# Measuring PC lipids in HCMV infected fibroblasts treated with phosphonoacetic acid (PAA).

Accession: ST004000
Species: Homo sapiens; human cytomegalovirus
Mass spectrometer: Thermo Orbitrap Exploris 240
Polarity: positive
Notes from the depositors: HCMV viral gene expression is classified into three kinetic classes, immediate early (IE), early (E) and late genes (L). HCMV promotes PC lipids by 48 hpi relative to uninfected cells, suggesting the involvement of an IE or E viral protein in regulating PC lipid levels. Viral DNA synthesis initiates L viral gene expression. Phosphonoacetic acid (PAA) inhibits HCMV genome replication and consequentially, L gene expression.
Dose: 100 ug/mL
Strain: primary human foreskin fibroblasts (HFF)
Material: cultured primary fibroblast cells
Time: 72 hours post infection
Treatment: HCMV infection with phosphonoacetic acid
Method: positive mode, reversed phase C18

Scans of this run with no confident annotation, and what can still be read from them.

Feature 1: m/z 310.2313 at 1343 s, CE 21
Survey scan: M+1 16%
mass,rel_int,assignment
65.9817,36,
90.9770,44,
123.9240,36,
125.1074,212,C7H13N2+
137.0387,34,
202.0778,268,
203.0846,55,
207.1856,510,C13H23N2+
310.2311,1000,C17H32N3S+ (precursor)
Annotation: Tentatively N,N'-dicyclohexylthiomorpholine-4-carboximidamide, C1CCC(N=C(NC2CCCCC2)N2CCSCC2)CC1 (C17H31N3S, [M+H]+). A better scan would help confirm this. Confidence 0.52.
Possible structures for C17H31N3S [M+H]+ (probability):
- N,N'-dicyclohexylthiomorpholine-4-carboximidamide, C1CCC(N=C(NC2CCCCC2)N2CCSCC2)CC1 0.52
- not listed 0.48

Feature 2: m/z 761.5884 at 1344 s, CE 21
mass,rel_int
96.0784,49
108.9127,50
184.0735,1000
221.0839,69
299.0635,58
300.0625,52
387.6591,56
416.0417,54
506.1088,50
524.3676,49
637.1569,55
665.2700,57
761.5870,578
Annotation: C42H83NO8P+; most likely C42H82NO8P as [M+H]+. No structure assigned. Class: Glycerophospholipids. What was isolated is the M+1 isotope of that ion. Confidence 0.85. The spectrum may be mixed.

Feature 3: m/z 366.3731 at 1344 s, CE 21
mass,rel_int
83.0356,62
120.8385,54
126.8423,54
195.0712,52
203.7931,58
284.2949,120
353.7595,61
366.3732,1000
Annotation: Tentative composition C24H48NO+.

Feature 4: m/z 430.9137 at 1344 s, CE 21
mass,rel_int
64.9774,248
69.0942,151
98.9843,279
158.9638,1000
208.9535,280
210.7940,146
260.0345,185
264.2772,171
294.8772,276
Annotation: Likely inorganic or metal-containing ion. Confidence 0.65. The spectrum may be mixed.

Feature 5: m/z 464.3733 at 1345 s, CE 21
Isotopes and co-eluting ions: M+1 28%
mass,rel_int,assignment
66.9215,25,
74.0964,1000,C4H12N+
84.0953,22,
123.8866,30,
139.8910,25,
202.0896,51,
245.1759,27,
277.7094,25,
464.3724,115,C28H50NO4+ (precursor)
Annotation: Tentative composition C28H50NO4+. Confidence 0.51.

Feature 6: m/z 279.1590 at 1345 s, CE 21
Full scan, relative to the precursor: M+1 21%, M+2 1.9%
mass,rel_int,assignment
57.0700,61,C4H9+
61.9023,26,
71.0856,55,C5H11+
149.0233,1000,C8H5O3+
150.0147,26,
167.0339,266,C8H7O4+
187.9915,36,
201.0439,30,
203.2076,28,
223.0751,32,
276.8367,33,
279.1587,87,C16H23O4+ (precursor)
Annotation: Tentatively MEHP, CCCCC(CC)COC(=O)c1ccccc1C(=O)O (C16H22O4, [M+H]+). Class: Benzene and substituted derivatives. Confidence 0.66.
Possible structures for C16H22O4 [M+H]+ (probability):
- MEHP, CCCCC(CC)COC(=O)c1ccccc1C(=O)O 0.66
- Octyl hydrogen phthalate, CCCCCCCCOC(=O)c1ccccc1C(=O)O 0.04
- not listed 0.30

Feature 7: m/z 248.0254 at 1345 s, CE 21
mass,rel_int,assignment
77.0139,40,C4HN2+
167.9998,43,C3H7ClN3OS+
174.9728,136,C5H4ClN2OS+
248.0255,1000,C8H11ClN3O2S+ (precursor)
Annotation: Tentative composition C8H11ClN3O2S+. Confidence 0.62.

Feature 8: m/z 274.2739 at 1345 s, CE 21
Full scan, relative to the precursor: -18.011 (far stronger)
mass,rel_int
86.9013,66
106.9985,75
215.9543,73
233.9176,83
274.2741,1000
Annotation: Tentative composition C16H36NO2+.

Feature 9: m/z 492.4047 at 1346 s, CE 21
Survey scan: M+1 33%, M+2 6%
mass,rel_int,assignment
85.1013,37,
102.1277,1000,C6H16N+
492.4036,90,C30H54NO4+ (precursor)
Annotation: Tentatively CCCCCCNC(=O)CCC(C)C1CCC2C3C(O)CC4CC(O)CCC4(C)C3CC(O)C12C (C30H53NO4, [M+H]+). Confidence 0.51.
Possible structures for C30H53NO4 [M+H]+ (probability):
- CCCCCCNC(=O)CCC(C)C1CCC2C3C(O)CC4CC(O)CCC4(C)C3CC(O)C12C 0.51
- CCCCCCNC(=O)CCC(C)C1CCC2C3C(O)C(O)C4CC(O)CCC4(C)C3CCC12C (in silico) 0.04
- not listed 0.45

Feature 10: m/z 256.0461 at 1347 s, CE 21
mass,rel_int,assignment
125.1075,30,
194.0092,582,C9H8NS2+
256.0459,1000,C11H14NO2S2+ (precursor)
Annotation: Composition C11H14NO2S2+; not identified further. A better scan would help confirm this. Confidence 0.91. The spectrum may be mixed.

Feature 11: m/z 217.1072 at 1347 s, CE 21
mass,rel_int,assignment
111.0443,98,C6H7O2+
143.0717,68,
155.0704,130,C8H11O3+
173.0808,156,C8H13O4+
185.1731,92,
199.1887,181,
217.1060,1000,C10H17O5+ (precursor)
Annotation: Tentative composition C10H17O5+. The call may need more than this one scan. Confidence 0.80.
Possible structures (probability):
- bis(2-hydroxyethyl) hexanedioate, O=C(CCCCC(=O)OCCO)OCCO as [M+H-H2O]+ 0.10
- Lactone G (AA-DEG), O=C1CCCCC(=O)OCCOCCO1 as [M+H]+ 0.10
- 6-[2-(2-hydroxyethoxy)ethoxy]-6-oxohexanoic acid, O=C(O)CCCCC(=O)OCCOCCO as [M+H-H2O]+ 0.07
- not listed 0.73

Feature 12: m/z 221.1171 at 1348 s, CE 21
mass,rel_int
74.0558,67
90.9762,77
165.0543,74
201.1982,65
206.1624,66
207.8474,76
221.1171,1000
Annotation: Tentative composition C13H17O3+. A better scan would help confirm this.

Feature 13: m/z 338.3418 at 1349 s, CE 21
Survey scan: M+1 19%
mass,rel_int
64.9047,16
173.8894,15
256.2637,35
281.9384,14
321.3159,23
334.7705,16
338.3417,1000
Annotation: Tentative composition C22H44NO+.

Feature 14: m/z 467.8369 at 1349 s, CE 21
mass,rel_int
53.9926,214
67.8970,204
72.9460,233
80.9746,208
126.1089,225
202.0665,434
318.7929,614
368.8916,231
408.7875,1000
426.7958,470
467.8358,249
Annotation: Likely inorganic or metal-containing ion. Confidence 0.65. The spectrum may be mixed.

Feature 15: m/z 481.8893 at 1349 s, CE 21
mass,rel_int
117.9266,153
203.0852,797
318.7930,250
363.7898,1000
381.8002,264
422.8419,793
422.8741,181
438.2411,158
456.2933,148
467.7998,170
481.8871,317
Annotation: Likely inorganic or metal-containing ion. Confidence 0.80.

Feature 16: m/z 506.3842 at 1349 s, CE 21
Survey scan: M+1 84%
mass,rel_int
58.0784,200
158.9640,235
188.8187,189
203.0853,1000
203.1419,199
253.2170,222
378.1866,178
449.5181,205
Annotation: Unknown.

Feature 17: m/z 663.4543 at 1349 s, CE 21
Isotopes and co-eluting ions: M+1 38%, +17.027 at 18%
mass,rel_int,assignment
80.0322,82,
143.9163,82,
151.0022,74,
189.1507,95,
364.1244,77,
365.6790,90,
398.8523,71,
400.1920,79,
478.4657,84,
495.2672,461,C30H40O4P+
551.3278,578,C34H48O4P+
607.3900,318,C38H56O4P+
663.4536,1000,C42H64O4P+ (precursor)
Annotation: Likely Tris(2,4-di-tert-butylphenyl)phosphate, CC(C)(C)c1ccc(OP(=O)(Oc2ccc(C(C)(C)C)cc2C(C)(C)C)Oc2ccc(C(C)(C)C)cc2C(C)(C)C)c(C(C)(C)C)c1 or a close isomer (C42H63O4P, [M+H]+). Confidence 0.71.
Possible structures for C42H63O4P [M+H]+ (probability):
- Tris(2,4-di-tert-butylphenyl)phosphate, CC(C)(C)c1ccc(OP(=O)(Oc2ccc(C(C)(C)C)cc2C(C)(C)C)Oc2ccc(C(C)(C)C)cc2C(C)(C)C)c(C(C)(C)C)c1 0.38
- tris(3,5-ditert-butylphenyl) phosphate, CC(C)(C)c1cc(OP(=O)(Oc2cc(C(C)(C)C)cc(C(C)(C)C)c2)Oc2cc(C(C)(C)C)cc(C(C)(C)C)c2)cc(C(C)(C)C)c1 0.04
- not listed 0.58

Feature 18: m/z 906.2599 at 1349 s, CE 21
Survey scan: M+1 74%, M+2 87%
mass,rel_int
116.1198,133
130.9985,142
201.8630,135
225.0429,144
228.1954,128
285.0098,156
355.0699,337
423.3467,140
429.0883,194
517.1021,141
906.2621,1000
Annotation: Likely siloxane background ion. A better scan would help confirm this. Confidence 0.93.

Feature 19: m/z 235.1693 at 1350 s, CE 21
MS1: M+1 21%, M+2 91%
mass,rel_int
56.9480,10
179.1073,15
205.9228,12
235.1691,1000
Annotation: Tentative composition C15H23O2+.
